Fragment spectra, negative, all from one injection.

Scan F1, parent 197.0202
65.998  0.02 <C3NO- (C4H5NO4 lost)>;
78.035  0.03 <C5H4N- (C2HNO5 lost)>;
95.014  0.03 <C5H3O2- (C2H2N2O3 lost)>;
104.014  0.03;
109.030  0.03 <C6H5O2- (CN2O3 lost)>;
120.009  0.03;
123.009  0.07;
133.017  0.03;
150.020  0.07;
166.998  0.05;
179.011  0.03;
180.017  0.05 <C7H4N2O4-•>;
182.022  0.10;
197.020  1.00 <C7H5N2O5- precursor>
Which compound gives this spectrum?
C7H5N2O5-; most likely C7H6N2O5 as [M-H]-. No structure assigned. Confidence 0.99. CE 27.5.

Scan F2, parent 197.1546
57.034  0.02;
81.035  0.02;
83.050  0.09 <C5H7O- (C7H14O lost)>;
95.050  0.04 <C6H7O- (C6H14O lost)>;
97.066  0.25 <C6H9O- (C6H12O lost)>;
109.066  0.02;
111.082  0.20 <C7H11O- (C5H10O lost)>;
123.009  0.03;
147.118  0.03;
163.113  0.07 <C11H15O- (CH6O lost)>;
165.128  1.00 <C11H17O- (CH4O lost)>;
166.132  0.02;
166.998  0.02;
182.022  0.05
Which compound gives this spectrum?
Tentatively the lipid FA 11:1 methyl ester (C12H22O2, [M-H]-). Confidence 0.70. CE 27.5.

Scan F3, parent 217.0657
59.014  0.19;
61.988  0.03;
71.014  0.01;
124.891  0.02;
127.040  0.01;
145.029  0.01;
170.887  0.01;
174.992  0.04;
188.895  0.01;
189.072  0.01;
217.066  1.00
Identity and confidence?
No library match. Ranked ion formulas (unconfirmed): C8H13N2O3S- (50% of fragment height). Low-mass fragments fit 59.014 C2H3O2-. CE 27.5.

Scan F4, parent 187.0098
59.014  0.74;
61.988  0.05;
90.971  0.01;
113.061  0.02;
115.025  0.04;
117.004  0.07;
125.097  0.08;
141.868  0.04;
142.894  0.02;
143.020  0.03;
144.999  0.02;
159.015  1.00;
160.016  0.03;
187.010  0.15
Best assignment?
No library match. Formula: undetermined. Precursor loses CO to 159.015. CE 27.5.

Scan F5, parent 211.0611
109.029  0.04;
111.009  0.01;
136.988  0.02;
137.024  0.02;
153.019  0.46 <C7H5O4- (C3H6O lost)>;
181.014  1.00 <C8H5O5- (C2H6 lost)>;
182.017  0.02;
196.038  0.67 <C9H8O5-•>;
197.041  0.02;
211.061  0.32 <C10H11O5- precursor>
Which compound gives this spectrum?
Tentatively Methyl syringate, COC(=O)c1cc(OC)c(O)c(OC)c1 (C10H12O5, [M-H]-). Class: Organooxygen compounds. Confidence 0.52. CE 27.5.
Chance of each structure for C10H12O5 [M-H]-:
  Methyl syringate, COC(=O)c1cc(OC)c(O)c(OC)c1, p=0.52
  1-(2,4-dihydroxy-3,6-dimethoxyphenyl)ethanone, COc1cc(O)c(OC)c(O)c1C(C)=O, p=0.06
  1-(2,5-dihydroxy-3,4-dimethoxyphenyl)ethanone, COc1c(O)cc(C(C)=O)c(O)c1OC, p=0.04
  none of these, p=0.38

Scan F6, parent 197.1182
69.034  0.01 <C4H5O- (C7H12O2 lost)>;
95.014  0.01 <C5H3O2- (C6H14O lost)>;
121.029  0.01;
123.009  0.05;
126.905  0.01;
138.032  0.01;
153.056  0.02 <C8H9O3- (C3H8 lost)>;
153.092  0.01 <C9H13O2- (C2H4O lost)>;
153.129  0.03 <C10H17O- (CO2 lost)>;
166.998  0.04;
169.123  0.15 <C10H17O2- (CO lost)>;
179.108  0.02 <C11H15O2- (H2O lost)>;
182.022  0.10;
197.118  1.00 <C11H17O3- precursor>
What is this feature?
Tentative composition C11H17O3-. Confidence 0.81. CE 27.5.

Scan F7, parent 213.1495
59.014  0.01;
183.139  0.25 <C11H19O2- (CH2O lost)>;
184.142  0.01;
195.139  0.23 <C12H19O2- (H2O lost)>;
196.142  0.01;
211.134  0.01;
213.149  1.00 <C12H21O3- precursor>
Best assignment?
C12H21O3-; most likely C12H22O3 as [M-H]-. No structure assigned. Confidence 1.00. CE 27.5.

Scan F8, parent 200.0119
59.014  0.01 <C2H3O2- (C6H4ClNO lost)>;
61.988  0.01;
91.019  0.01;
107.014  0.02;
118.030  0.02 <C7H4NO- (CH3ClO2 lost)>;
119.014  0.03;
125.097  0.02;
134.025  0.02 <C7H4NO2- (CH3ClO lost)>;
141.011  0.01 <C7H6ClO- (CHNO2 lost)>;
146.024  0.01;
153.011  0.01;
155.014  0.01 <C7H6ClNO-•>;
170.014  0.04;
200.012  1.00 <C8H7ClNO3- precursor>
What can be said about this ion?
The ion is C8H7ClNO3-. Confidence 1.00. CE 27.5.

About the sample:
Organism listed for the study: Robinia pseudoacacia
Mass spectrometer: Q Exactive
Data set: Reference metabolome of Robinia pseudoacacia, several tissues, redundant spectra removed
